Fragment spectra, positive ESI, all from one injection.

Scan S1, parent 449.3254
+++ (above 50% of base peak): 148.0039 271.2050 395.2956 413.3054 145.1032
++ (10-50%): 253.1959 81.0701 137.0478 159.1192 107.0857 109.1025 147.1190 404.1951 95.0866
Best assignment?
The ion is C27H45O5+. This scan alone may not settle the call. Some main peaks are unassigned, so the spectrum may be mixed. RT = 220 s

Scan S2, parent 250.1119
+++ (above 50% of base peak): 182.0499 [C6H8N5S+] 250.1120 [precursor]
++ (10-50%): 204.1385 [C11H16N4+•] 69.0702 [C5H9+] 194.0499 [C7H8N5S+] 232.1332
+ (below 10%): 183.0535 205.1421 134.0479 184.0483 176.1096
What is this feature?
[M+H]+ of C11H15N5S; best candidate, uncertain: N-(3-methylbut-2-enyl)-2-methylsulfanyl-7H-purin-6-amine, CSc1nc(NCC=C(C)C)c2[nH]cnc2n1. Likely class: Imidazopyrimidines. Estimated probability 0.69. RT = 220 s.
Structure candidates for C11H15N5S [M+H]+, most likely first: 69% N-(3-methylbut-2-enyl)-2-methylsulfanyl-7H-purin-6-amine, CSc1nc(NCC=C(C)C)c2[nH]cnc2n1; 31% none of these

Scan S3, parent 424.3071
+++ (above 50% of base peak): 371.2581 [C24H35O3+] 353.2474 [C24H33O2+]
++ (10-50%): 372.2613 389.2691 [C24H37O4+] 354.2505 59.0496 [C3H7O+] 335.2371 [C24H31O+]
+ (below 10%): 165.0914 [C10H13O2+] 95.0855 [C7H11+] 145.1013 [C11H13+] 325.2524 [C23H33O+] 107.0857 [C8H11+] 159.1167 [C12H15+] 390.2715
Best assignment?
Likely 3-Dehydrocholic acid, CC(CCC(=O)O)C1CCC2C3C(O)CC4CC(=O)CCC4(C)C3CC(O)C12C or a close isomer (C24H38O5, [M+NH4]+). Estimated probability 0.86. RT = 220 s.
Structure candidates for C24H38O5 [M+NH4]+, most likely first: 38% 3-Dehydrocholic acid, CC(CCC(=O)O)C1CCC2C3C(O)CC4CC(=O)CCC4(C)C3CC(O)C12C; 62% none of these

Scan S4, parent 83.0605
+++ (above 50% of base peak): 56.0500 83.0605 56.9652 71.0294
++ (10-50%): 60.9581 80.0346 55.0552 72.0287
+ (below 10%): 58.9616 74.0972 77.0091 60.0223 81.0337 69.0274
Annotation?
The ion is C4H7N2+. This scan alone may not settle the call. Some main peaks are unassigned, so the spectrum may be mixed. RT = 221 s

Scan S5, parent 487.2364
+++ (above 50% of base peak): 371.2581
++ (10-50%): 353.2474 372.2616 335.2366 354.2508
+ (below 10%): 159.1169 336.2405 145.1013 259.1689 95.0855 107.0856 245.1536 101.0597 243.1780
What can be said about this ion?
Tentative composition C24H39O8S+. This scan alone may not settle the call. RT = 222 s

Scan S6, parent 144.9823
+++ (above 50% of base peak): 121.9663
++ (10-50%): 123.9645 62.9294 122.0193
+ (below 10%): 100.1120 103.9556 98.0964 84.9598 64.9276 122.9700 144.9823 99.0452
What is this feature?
Reads as inorganic or metal-containing ion. Estimated probability 0.80. RT = 222 s

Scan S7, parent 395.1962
+++ (above 50% of base peak): 271.1198 [C16H17NO3+•] 272.1266 [C16H18NO3+]
++ (10-50%): 395.1967 [precursor] 124.0759 [C7H10NO+] 273.1307
+ (below 10%): 226.1224 [C15H16NO+] 120.0809 [C8H10N+] 212.1071 [C14H14NO+] 270.1122 [C16H16NO3+] 198.0916 109.1013 269.1885 95.0855 297.1857
What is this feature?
Tentative composition C23H27N2O4+. Estimated probability 0.81. RT = 222 s

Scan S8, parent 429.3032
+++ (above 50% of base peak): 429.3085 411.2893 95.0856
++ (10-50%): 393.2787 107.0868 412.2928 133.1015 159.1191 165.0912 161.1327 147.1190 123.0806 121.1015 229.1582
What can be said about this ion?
Small ions: 161.1327 C12H17+, 133.1015 C10H13+, 121.1015 C9H13+, 107.0868 C8H11+, 95.0856 C7H11+. RT = 223 s

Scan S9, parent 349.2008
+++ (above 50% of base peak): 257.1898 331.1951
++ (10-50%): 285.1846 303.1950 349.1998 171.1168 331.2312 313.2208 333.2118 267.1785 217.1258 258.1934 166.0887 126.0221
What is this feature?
The ion is C20H29O5+. RT = 224 s

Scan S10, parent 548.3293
+++ (above 50% of base peak): 397.3104 299.1747 [C15H25NO5+•] 415.3210 [C24H47O3S+] 300.1809 [C15H26NO5+]
++ (10-50%): 398.3136 416.3241 379.2999 109.1013 [C8H13+] 371.2589 159.1172 [C12H15+] 301.1846
+ (below 10%): 229.1624 [C13H25OS+] 548.3367 95.0856 [C7H11+]
Which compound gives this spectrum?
The ion is C27H50NO8S+. This scan alone may not settle the call. Estimated probability 0.93. RT = 224 s

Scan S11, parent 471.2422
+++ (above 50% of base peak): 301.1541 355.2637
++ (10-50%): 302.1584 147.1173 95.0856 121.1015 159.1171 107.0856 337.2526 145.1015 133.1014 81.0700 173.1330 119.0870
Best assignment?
Small ions: 173.1330 C13H17+, 159.1171 C12H15+, 147.1173 C11H15+, 145.1015 C11H13+, 133.1014 C10H13+, 121.1015 C9H13+, 107.0856 C8H11+, 95.0856 C7H11+, 81.0700 C6H9+. RT = 224 s

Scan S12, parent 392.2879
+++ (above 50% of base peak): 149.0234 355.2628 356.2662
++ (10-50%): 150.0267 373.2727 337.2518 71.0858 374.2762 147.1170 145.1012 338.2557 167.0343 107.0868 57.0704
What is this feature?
The ion is C24H39O4+. Likely class: Steroids and steroid derivatives. What was isolated is the M+1 isotope of that ion. Estimated probability 0.97. RT = 225 s

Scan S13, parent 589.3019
+++ (above 50% of base peak): 464.2185 [C26H30N3O5+] 466.2329 [C26H32N3O5+] 465.2242 [C28H33O6+] 299.1383 [C17H19N2O3+]
++ (10-50%): 589.3017 [precursor] 348.2069 [C22H26N3O+] 346.1912 [C22H24N3O+] 406.2122 [C24H28N3O3+] 333.1829 421.2361 343.1652 [C19H23N2O4+] 392.1970 [C23H26N3O3+] 347.1950 405.2047
What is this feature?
Ion C33H41N4O6+, likely [M+H]+ of C33H40N4O6; structure open. Likely class: Tetrapyrroles and derivatives. Estimated probability 0.87. RT = 226 s.
Structure candidates for C33H40N4O6 [M+H]+, most likely first: 13% CC=C1C(=CC2=NC(=Cc3[nH]c(CC4NC(=O)C(CC)=C4C)c(C)c3CCC(=O)O)C(CCC(=O)O)=C2C)NC(=O)C1C (in silico); 87% none of these

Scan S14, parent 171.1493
+++ (above 50% of base peak): 171.1492 [precursor] 89.0710 [C3H9N2O+] 72.0447 [C3H6NO+]
++ (10-50%): 150.0144 122.0194 148.9771 83.0865 [C6H11+]
+ (below 10%): 55.0551 [C4H7+] 130.9669 67.0552 [C5H7+] 109.1026 125.9630 90.0751 132.0052
Best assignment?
[M+H]+ of C9H18N2O; best candidate, uncertain: 3-Cyclohexyl-1,1-dimethylurea, CN(C)C(=O)NC1CCCCC1. Likely class: Organic carbonic acids and derivatives. Estimated probability 0.63. RT = 226 s.
Structure candidates for C9H18N2O [M+H]+, most likely first: 63% 3-Cyclohexyl-1,1-dimethylurea, CN(C)C(=O)NC1CCCCC1; 37% none of these

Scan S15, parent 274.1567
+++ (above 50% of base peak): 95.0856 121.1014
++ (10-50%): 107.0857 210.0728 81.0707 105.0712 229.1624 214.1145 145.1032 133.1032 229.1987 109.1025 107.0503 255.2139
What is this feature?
Tentative composition C15H20N3O2+. The call may need more than this one scan. RT = 226 s

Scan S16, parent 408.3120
+++ (above 50% of base peak): 355.2630 [C24H35O2+]
++ (10-50%): 356.2664 373.2736 [C24H37O3+]
+ (below 10%): 374.2771 213.1639 [C16H21+] 159.1168 [C12H15+] 337.2521 [C24H33O+] 145.1013 [C11H13+] 107.0855 [C8H11+] 241.1948 81.0700 [C6H9+] 199.1483 [C15H19+] 227.1790 313.2151 [C21H29O2+]
What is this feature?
[M+NH4]+ of C24H38O4; a weak lead is 7alpha-hydroxy-3-oxo-5beta-cholan-24-oate, CC(CCC(=O)O)C1CCC2C3C(O)CC4CC(=O)CCC4(C)C3CCC12C or something close to it. Likely class: Steroids and steroid derivatives. Estimated probability 0.69. RT = 227 s.
Structure candidates for C24H38O4 [M+NH4]+, most likely first: 30% Apocholic acid, CC(CCC(=O)O)C1CCC2=C3CCC4CC(O)CCC4(C)C3CC(O)C21C; 12% 7alpha-hydroxy-3-oxo-5beta-cholan-24-oate, CC(CCC(=O)O)C1CCC2C3C(O)CC4CC(=O)CCC4(C)C3CCC12C; 58% none of these

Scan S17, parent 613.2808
+++ (above 50% of base peak): 462.2675
++ (10-50%): 337.2520 480.2781 126.0221 [C2H8NO3S+] 463.2707 498.2886 [C23H48NO6S2+] 319.2415 481.2809 338.2554 227.1434 [C16H19O+] 208.0640 [C7H14NO4S+] 209.1326
+ (below 10%): 180.1020 [C10H14NO2+] 516.2998 [C26H46NO7S+]
What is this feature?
[M+NH4]+ of C26H45NO10S2; a weak lead is 3-Sulfocholyltaurine, CC(CCC(=O)NCCS(=O)(=O)O)C1CCC2C3C(O)CC4CC(OS(=O)(=O)O)CCC4(C)C3CC(O)C12C or something close to it. Likely class: Steroids and steroid derivatives. Estimated probability 0.52. RT = 227 s.
Structure candidates for C26H45NO10S2 [M+NH4]+, most likely first: 28% 3-Sulfocholyltaurine, CC(CCC(=O)NCCS(=O)(=O)O)C1CCC2C3C(O)CC4CC(OS(=O)(=O)O)CCC4(C)C3CC(O)C12C; 14% CC(CCC(=O)NCCS(=O)(=O)O)C1CCC2C3C(OS(=O)(=O)O)CC4CC(O)CCC4(C)C3CC(O)C12C; 3% CC(CCC(=O)NCCS(=O)(=O)O)C1CCC2C3C(O)CC4CC(O)CCC4(C)C3CC(OS(=O)(=O)O)C12C (in silico); 55% none of these

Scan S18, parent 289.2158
+++ (above 50% of base peak): 166.0863 189.1276 [C13H17O+] 289.2152 [precursor] 226.1804 201.1277 [C14H17O+]
++ (10-50%): 245.1536 [C16H21O2+] 123.0443 [C7H7O2+] 207.1379 [C13H19O2+] 271.2100 147.1171 [C11H15+] 93.0699 [C7H9+] 95.0855 [C7H11+] 81.0700 [C6H9+] 253.1954 [C19H25+]
What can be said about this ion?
The ion is C19H29O2+. Estimated probability 0.98. RT = 228 s

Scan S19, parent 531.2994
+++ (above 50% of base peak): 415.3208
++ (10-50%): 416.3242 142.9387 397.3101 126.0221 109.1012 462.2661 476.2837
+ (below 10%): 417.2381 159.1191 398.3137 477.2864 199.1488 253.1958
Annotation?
Tentative composition C27H47O8S+. This ion alone may not settle the call. RT = 229 s

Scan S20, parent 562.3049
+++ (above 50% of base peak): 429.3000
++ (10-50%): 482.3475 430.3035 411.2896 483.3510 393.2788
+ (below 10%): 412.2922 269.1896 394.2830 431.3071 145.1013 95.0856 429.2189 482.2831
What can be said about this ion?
The ion is C27H48NO9S+. This scan alone may not settle the call. RT = 230 s

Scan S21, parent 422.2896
+++ (above 50% of base peak): 369.2425 [C24H33O3+] 387.2530 [C24H35O4+] 351.2319 [C24H31O2+]
++ (10-50%): 323.2365 [C23H31O+] 370.2461 388.2566 333.2208 [C24H29O+] 352.2348 405.2635 [C24H37O5+] 209.1329 [C16H17+] 227.1432 [C16H19O+] 229.1589 [C16H21O+] 341.2477 [C23H33O2+] 371.2572
What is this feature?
[M+NH4]+ of C24H36O5; a weak lead is 3a-7,12-diketo-cholanic-acid, CC(CCC(=O)O)C1CCC2C3C(=O)CC4CC(O)CCC4(C)C3CC(=O)C12C or something close to it. Estimated probability 0.66. RT = 234 s.
Structure candidates for C24H36O5 [M+NH4]+, most likely first: 34% 3a-7,12-diketo-cholanic-acid, CC(CCC(=O)O)C1CCC2C3C(=O)CC4CC(O)CCC4(C)C3CC(=O)C12C; 5% 3alpha-Hydroxy-1,7-dioxo-5beta-cholan-24-oic Acid, CC(CCC(=O)O)C1CCC2C3C(=O)CC4CC(O)CC(=O)C4(C)C3CCC12C; 3% CC(CCC(=O)O)C1CCC2C3CC(=O)C4CC(=O)CCC4(C)C3CC(O)C12C; 58% none of these

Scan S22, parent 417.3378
+++ (above 50% of base peak): 285.1843 399.3261 [C27H43O2+]
++ (10-50%): 313.1514 381.3154 [C27H41O+] 106.0499 400.3293 133.1014 [C10H13+] 145.1014 [C11H13+] 131.0858 [C10H11+] 109.1013 [C8H13+] 286.1879 417.3373 [precursor] 159.1168 [C12H15+] 294.1089
What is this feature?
Ion C27H45O3+, likely [M+H-2H2O]+ of C27H48O5; structure open. Estimated probability 0.84. RT = 234 s.
Structure candidates for C27H48O5 [M+H-2H2O]+, most likely first: 6% CC(CO)CC(O)CC(C)C1CCC2C3C(O)CC4CC(O)CCC4(C)C3CC(O)C12C; 5% Latimerol, CC(CCCC(CO)CO)C1CCC2C3C(O)CC4CC(O)CCC4(C)C3CC(O)C12C; 4% 5beta-Bufol, CC(CCCC(C)(O)CO)C1CCC2C3C(O)CC4CC(O)CCC4(C)C3CC(O)C12C; 85% none of these

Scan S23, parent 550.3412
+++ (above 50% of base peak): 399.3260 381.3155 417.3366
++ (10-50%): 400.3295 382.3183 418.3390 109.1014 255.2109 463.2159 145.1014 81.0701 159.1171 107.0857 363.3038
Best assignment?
Ion C27H52NO8S+, likely [M+NH4]+ of C27H48O8S; structure open. RT = 235 s

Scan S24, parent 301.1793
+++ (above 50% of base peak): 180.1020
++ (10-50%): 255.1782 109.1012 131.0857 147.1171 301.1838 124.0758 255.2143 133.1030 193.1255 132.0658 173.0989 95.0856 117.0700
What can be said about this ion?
Tentative composition C19H25O3+. This ion alone may not settle the call. Some main peaks are unassigned, so the spectrum may be mixed. RT = 235 s

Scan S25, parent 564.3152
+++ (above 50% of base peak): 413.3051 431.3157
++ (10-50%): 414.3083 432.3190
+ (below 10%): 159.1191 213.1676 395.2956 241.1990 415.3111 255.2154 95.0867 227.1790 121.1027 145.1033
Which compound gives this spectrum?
Ion C27H50NO9S+, likely [M+NH4]+ of C27H46O9S; structure open. RT = 235 s

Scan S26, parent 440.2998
+++ (above 50% of base peak): 272.1277 [C13H20O6+•]
++ (10-50%): 387.2530 [C24H35O4+] 388.2564
+ (below 10%): 351.2309 [C24H31O2+] 369.2425 [C24H33O3+] 180.1021 [C10H14NO2+] 142.0264 352.2361 81.0702 333.2222 95.0856 109.1026 303.1745 370.2529
Which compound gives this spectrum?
Ion C24H42NO6+, likely [M+NH4]+ of C24H38O6; structure open. Likely class: Steroids and steroid derivatives. This scan alone may not settle the call. Estimated probability 0.92. RT = 235 s.
Structure candidates for C24H38O6 [M+NH4]+, most likely first: 7% CC(CCC(=O)O)C1CCC2C3C(=O)C(O)C4CC(O)CCC4(C)C3CC(O)C12C; 4% CC(CCC(=O)O)C1CCC2C3C(O)CC4CC(O)CCC4(C)C3C(O)C(=O)C12C; 89% none of these

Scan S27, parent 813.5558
+++ (above 50% of base peak): 369.2425 [C24H33O3+] 355.2631 [C24H35O2+] 387.2530 [C24H35O4+]
++ (10-50%): 351.2318 [C24H31O2+] 373.2738 [C24H37O3+] 323.2365 [C23H31O+] 370.2459 388.2567 405.2638 [C24H37O5+] 353.2473 [C24H33O2+] 159.1168 [C12H15+] 371.2577 [C24H35O3+] 341.2476 [C23H33O2+] 356.2668
What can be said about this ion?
Tentative composition C48H77O10+. Likely class: Steroids and steroid derivatives. Estimated probability 0.79. RT = 236 s

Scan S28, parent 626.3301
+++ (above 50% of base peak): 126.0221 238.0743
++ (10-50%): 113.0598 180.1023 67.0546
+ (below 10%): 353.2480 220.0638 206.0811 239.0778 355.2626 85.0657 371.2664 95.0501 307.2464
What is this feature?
Small ions: 95.0501 C6H7O+, 85.0657 C5H9O+, 67.0546 C5H7+. RT = 236 s

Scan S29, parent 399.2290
+++ (above 50% of base peak): 168.1019 [C9H14NO2+] 274.1432 [C16H20NO3+]
++ (10-50%): 293.1852 [C16H25N2O3+] 107.0492 [C7H7O+] 399.2279 [precursor] 150.0914 [C9H12NO+] 275.1752 [C16H23N2O2+] 108.0808 [C7H10N+] 214.1228 [C14H16NO+] 275.1464 169.1054
+ (below 10%): 126.0915 [C7H12NO+] 294.1883 273.1307
What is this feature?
Ion C23H31N2O4+, likely [M+H]+ of C23H30N2O4; structure open. Estimated probability 0.83. RT = 241 s

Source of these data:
Sample origin: Mus musculus
Acquired on: Q-Exactive
Preparation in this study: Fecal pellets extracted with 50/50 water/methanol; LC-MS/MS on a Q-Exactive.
Latitude and longitude as deposited: 32.84 N, 117.26 W
Dose: 8 weeks
Medium: high-fat diet
Treatment: intermittent hypoxia (IHH)
Cage: 2
Extract: 50/50 water/methanol
Material: feces
Setting: In chamber
Time: collection 8
Genotype: LDLR knockout
Project: Mouse Fecal Metabolites
Repository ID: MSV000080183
